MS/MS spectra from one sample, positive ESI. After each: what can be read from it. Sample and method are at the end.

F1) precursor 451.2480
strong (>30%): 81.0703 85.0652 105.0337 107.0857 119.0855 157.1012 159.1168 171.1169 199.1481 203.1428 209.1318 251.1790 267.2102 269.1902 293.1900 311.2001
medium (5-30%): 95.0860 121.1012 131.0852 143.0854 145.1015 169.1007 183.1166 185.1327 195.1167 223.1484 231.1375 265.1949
By mass alone: 171.1169 C13H15+, 169.1007 C13H13+, 157.1012 C12H13+, 143.0854 C11H11+, 131.0852 C10H11+, 119.0855 C9H11+, 107.0857 C8H11+, 95.0860 C7H11+, 85.0652 C5H9O+, 81.0703 C6H9+. No confident formula. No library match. tR 5.5 min.

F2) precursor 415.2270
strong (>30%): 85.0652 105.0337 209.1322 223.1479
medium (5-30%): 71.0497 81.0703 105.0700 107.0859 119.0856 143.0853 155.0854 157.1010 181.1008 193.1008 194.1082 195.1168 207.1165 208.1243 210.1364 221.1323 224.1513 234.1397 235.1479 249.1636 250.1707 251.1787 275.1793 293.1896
By mass alone: 157.1010 C12H13+, 155.0854 C12H11+, 143.0853 C11H11+, 119.0856 C9H11+, 107.0859 C8H11+, 105.0700 C8H9+, 85.0652 C5H9O+, 81.0703 C6H9+, 71.0497 C4H7O+. No confident formula. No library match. tR 5.5 min.

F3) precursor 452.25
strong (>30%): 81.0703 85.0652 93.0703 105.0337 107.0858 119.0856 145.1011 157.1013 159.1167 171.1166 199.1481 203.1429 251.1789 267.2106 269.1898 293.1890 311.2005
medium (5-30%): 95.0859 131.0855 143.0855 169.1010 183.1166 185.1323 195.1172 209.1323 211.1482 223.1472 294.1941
Tentative composition C28H35O5+. What was isolated is the M+1 isotope of that ion. Confidence 0.73. tR 5.5 min.

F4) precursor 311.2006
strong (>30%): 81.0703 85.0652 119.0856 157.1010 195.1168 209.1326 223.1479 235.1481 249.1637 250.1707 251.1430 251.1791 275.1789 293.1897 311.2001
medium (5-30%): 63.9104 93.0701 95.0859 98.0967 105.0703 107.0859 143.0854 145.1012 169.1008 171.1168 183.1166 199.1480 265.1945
By mass alone: 171.1168 C13H15+, 169.1008 C13H13+, 157.1010 C12H13+, 143.0854 C11H11+, 119.0856 C9H11+, 107.0859 C8H11+, 105.0703 C8H9+, 98.0967 C6H12N+, 95.0859 C7H11+, 93.0701 C7H9+, 85.0652 C5H9O+, 81.0703 C6H9+. No confident formula. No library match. tR 5.5 min.

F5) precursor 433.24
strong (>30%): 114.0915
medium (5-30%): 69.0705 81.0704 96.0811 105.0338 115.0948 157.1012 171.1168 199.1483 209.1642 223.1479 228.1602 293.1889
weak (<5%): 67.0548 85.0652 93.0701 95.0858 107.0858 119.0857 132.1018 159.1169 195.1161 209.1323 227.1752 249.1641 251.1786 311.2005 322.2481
By mass alone: 171.1168 C13H15+, 157.1012 C12H13+, 114.0915 C6H12NO+, 96.0811 C6H10N+, 81.0704 C6H9+, 69.0705 C5H9+. No confident formula. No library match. tR 5.5 min.

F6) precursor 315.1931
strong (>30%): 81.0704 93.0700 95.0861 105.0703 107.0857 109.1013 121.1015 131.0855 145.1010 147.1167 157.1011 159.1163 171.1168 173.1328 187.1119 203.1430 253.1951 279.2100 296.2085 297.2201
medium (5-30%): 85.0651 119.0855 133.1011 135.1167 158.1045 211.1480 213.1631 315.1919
By mass alone: 173.1328 C13H17+, 131.0855 C10H11+, 119.0855 C9H11+, 109.1013 C8H13+, 107.0857 C8H11+, 105.0703 C8H9+, 95.0861 C7H11+, 93.0700 C7H9+, 85.0651 C5H9O+, 81.0704 C6H9+. No confident formula. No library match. tR 5.5 min.

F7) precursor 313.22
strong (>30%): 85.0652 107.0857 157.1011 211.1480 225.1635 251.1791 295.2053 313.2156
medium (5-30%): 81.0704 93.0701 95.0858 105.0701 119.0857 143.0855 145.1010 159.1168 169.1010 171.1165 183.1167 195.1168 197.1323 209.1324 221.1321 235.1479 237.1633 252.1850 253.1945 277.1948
By mass alone: 107.0857 C8H11+, 105.0701 C8H9+, 95.0858 C7H11+, 93.0701 C7H9+, 85.0652 C5H9O+, 81.0704 C6H9+. No confident formula. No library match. tR 5.5 min.

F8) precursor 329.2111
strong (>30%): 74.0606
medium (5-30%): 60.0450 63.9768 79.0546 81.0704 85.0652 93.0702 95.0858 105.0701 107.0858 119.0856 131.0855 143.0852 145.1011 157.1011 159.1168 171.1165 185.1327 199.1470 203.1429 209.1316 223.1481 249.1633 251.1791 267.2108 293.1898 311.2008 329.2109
By mass alone: 171.1165 C13H15+, 157.1011 C12H13+, 143.0852 C11H11+, 131.0855 C10H11+, 119.0856 C9H11+, 107.0858 C8H11+, 105.0701 C8H9+, 95.0858 C7H11+, 93.0702 C7H9+, 85.0652 C5H9O+, 81.0704 C6H9+, 79.0546 C6H7+, 74.0606 C3H8NO+, 60.0450 C2H6NO+. No confident formula. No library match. tR 5.5 min.

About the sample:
Organism: Euphorbiaceae
Mass spectrometer: Q-Exactive Plus
Preparation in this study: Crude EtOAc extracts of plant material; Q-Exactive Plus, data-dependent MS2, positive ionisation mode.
Setting: New Caledonia
Extract: ethyl acetate
Method: Q-Exactive Plus, ddMS2, positive mode
Material: plant crude extract
Project: New Caledonian Euphorbiaceae part1
Keywords: euphorbiaceae, new-caledonia
MassIVE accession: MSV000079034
